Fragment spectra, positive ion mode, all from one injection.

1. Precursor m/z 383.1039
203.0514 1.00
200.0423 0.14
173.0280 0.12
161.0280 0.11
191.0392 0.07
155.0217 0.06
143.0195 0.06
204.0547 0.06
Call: Tentative formulas, best first: C18H18F3N2O2S+ (97% of fragment height). Observed at 16 s.

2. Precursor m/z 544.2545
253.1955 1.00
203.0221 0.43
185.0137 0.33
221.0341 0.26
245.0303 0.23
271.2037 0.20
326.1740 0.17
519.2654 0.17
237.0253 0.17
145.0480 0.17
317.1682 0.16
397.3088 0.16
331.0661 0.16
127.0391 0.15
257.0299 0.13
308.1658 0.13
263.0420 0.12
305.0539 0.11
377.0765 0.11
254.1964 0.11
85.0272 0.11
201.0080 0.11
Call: No confident match or formula. Observed at 279 s.

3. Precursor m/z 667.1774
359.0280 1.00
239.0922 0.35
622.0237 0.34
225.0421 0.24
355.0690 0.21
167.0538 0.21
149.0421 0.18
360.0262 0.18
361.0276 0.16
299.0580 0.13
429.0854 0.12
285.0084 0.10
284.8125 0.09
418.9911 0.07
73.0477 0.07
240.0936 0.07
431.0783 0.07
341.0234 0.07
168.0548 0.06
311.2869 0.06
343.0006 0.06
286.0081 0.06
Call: Reads as siloxane background ion. Observed at 603 s.

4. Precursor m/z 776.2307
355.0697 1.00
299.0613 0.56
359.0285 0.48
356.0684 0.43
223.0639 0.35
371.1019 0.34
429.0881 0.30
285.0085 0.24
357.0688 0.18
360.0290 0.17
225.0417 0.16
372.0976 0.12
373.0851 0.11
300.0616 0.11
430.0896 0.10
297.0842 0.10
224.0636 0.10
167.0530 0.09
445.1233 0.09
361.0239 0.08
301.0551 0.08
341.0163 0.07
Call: Reads as siloxane background ion. Observed at 630 s.

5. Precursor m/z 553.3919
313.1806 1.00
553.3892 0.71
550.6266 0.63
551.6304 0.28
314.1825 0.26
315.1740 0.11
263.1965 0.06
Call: Tentative composition C30H58NaO5S+. Observed at 636 s.

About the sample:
Source given for the study: food metagenome
MS platform: maXis
Study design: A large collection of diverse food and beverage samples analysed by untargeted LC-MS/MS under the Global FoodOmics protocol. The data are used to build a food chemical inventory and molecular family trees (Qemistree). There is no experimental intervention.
Material: chives
Data set: GFOP - subsets - Qemistree
Tags: food, global foodomics
